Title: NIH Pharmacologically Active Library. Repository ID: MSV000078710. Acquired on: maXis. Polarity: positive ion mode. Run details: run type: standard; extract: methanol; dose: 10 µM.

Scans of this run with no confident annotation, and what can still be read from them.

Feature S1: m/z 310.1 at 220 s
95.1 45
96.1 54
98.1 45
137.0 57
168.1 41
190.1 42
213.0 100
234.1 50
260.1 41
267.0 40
Best ion formula, uncertain: C19H17N3Na+. This ion alone may not settle the call.

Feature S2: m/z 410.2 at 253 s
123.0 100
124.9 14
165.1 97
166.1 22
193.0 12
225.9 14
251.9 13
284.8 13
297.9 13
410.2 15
Tentatively Trifluperidol, O=C(CCCN1CCC(O)(c2cccc(C(F)(F)F)c2)CC1)c1ccc(F)cc1 (C22H23F4NO2, [M+H]+).
Candidates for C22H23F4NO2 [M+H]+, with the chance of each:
  Trifluperidol, O=C(CCCN1CCC(O)(c2cccc(C(F)(F)F)c2)CC1)c1ccc(F)cc1: 58%
  not listed: 42%

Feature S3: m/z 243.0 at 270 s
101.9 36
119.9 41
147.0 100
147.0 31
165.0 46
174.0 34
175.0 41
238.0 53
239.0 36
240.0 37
Best ion formula, uncertain: C14H11O2S+. This ion alone may not settle the call.

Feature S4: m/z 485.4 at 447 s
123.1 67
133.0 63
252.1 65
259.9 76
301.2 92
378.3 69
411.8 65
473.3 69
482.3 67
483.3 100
Best ion formula, uncertain: C31H50O2P+. May be an in-source fragment.
